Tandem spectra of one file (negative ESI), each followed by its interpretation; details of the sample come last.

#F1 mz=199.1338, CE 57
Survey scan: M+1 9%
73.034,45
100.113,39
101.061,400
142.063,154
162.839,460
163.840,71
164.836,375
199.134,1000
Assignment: Ion formula probably C11H19O3-. Retention time: 65 s.

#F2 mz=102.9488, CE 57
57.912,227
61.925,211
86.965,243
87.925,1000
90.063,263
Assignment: Likely inorganic or metal-containing ion. Estimated probability 0.65. Retention time: 70 s.

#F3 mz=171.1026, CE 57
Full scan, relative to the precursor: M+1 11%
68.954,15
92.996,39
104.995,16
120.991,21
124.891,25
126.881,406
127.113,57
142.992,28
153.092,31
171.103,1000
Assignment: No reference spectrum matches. No confident formula. Precursor loses CO2 to 127.113. Retention time: 70 s.

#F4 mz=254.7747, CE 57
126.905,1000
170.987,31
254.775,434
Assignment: Likely inorganic or metal-containing ion. Estimated probability 0.65. Retention time: 77 s.

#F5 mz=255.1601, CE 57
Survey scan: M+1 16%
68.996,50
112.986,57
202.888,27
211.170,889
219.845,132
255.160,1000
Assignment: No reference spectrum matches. Candidate ion formulas, none certain: C14H23O4- (30% of fragment height). Precursor loses CO2 to 211.170. Retention time: 79 s.

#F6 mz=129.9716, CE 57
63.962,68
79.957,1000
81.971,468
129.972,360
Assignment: Likely inorganic or metal-containing ion. Estimated probability 0.65. Retention time: 82 s.

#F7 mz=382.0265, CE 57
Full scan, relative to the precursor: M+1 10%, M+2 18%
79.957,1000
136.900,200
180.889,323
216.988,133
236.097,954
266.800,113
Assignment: Likely inorganic or metal-containing ion. Estimated probability 0.65. Retention time: 82 s.

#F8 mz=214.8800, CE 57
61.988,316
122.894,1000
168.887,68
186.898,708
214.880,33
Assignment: Likely inorganic or metal-containing ion. Estimated probability 0.80. Retention time: 85 s.

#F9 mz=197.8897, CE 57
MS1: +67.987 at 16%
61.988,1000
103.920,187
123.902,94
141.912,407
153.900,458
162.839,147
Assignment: Likely inorganic or metal-containing ion. Estimated probability 0.80. Retention time: 87 s.

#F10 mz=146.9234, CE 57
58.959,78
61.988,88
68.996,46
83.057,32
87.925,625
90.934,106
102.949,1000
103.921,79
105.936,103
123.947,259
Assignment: Likely inorganic or metal-containing ion. Estimated probability 0.80. The spectrum may be mixed. Retention time: 88 s.

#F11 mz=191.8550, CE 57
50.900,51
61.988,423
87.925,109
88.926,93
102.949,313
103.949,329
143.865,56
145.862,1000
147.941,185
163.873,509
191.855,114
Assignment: Likely inorganic or metal-containing ion. Estimated probability 0.80. Retention time: 89 s.

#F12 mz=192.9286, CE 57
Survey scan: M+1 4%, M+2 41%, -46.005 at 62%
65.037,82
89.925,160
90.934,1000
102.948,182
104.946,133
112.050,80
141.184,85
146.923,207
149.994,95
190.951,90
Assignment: Likely inorganic or metal-containing ion. Estimated probability 0.80. Retention time: 91 s.

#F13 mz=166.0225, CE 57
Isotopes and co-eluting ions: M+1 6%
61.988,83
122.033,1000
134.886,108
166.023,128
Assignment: Ion formula C8H5O4-; adduct and structure open. What was isolated is the M+1 isotope of that ion. Retention time: 99 s.

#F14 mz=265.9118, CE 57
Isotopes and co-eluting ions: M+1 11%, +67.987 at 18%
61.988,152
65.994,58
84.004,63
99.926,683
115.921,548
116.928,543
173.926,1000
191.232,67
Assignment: Likely inorganic or metal-containing ion. Estimated probability 0.80. Retention time: 111 s.

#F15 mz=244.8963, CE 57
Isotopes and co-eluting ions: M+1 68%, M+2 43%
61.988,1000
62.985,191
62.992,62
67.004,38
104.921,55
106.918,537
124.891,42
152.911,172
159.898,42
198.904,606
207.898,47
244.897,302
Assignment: Likely inorganic or metal-containing ion. Estimated probability 0.80. Retention time: 113 s.

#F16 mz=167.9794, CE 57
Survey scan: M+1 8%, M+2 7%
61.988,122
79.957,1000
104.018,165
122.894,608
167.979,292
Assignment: Likely inorganic or metal-containing ion. Estimated probability 0.80. Retention time: 117 s.

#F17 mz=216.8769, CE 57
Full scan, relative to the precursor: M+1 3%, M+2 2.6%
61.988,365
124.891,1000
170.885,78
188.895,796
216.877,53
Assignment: Likely inorganic or metal-containing ion. Estimated probability 0.80. Retention time: 137 s.

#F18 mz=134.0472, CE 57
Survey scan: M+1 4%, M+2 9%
80.965,75
92.025,84 "C4H2N3-"
107.036,245 "C4H3N4-"
108.035,63
134.047,1000 "C5H4N5- precursor"
Assignment: [M-H]- of C5H5N5; probably Adenine, Nc1nc[nH]c2ncnc1-2 or a near isomer. Estimated probability 0.72. Retention time: 196 s.
Ranked candidates for C5H5N5 [M-H]-: Adenine, Nc1nc[nH]c2ncnc1-2 (0.46); something else (0.54)

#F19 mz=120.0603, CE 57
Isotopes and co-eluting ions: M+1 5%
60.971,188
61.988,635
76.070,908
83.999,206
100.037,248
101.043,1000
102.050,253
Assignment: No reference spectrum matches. No confident formula. Precursor loses H2O to 102.050, CO2 to 76.070. Retention time: 206 s.

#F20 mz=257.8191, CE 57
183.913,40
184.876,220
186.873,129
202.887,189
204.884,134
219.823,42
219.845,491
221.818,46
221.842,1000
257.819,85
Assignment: Likely inorganic or metal-containing ion. Estimated probability 0.80. Retention time: 216 s.

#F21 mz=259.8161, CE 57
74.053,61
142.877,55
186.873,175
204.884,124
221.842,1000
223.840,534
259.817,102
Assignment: Likely inorganic or metal-containing ion. Estimated probability 0.80. Retention time: 223 s.

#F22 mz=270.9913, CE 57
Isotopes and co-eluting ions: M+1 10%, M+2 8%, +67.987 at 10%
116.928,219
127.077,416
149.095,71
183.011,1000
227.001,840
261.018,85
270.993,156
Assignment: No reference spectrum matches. No confident formula. Precursor loses CO2 to 227.001. Retention time: 281 s.

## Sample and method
MS platform: Thermo Q Exactive HF hybrid Orbitrap
Study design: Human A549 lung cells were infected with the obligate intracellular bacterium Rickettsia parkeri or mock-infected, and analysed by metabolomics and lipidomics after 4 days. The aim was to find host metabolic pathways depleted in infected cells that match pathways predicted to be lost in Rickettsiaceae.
Sample: run type: blank
Project: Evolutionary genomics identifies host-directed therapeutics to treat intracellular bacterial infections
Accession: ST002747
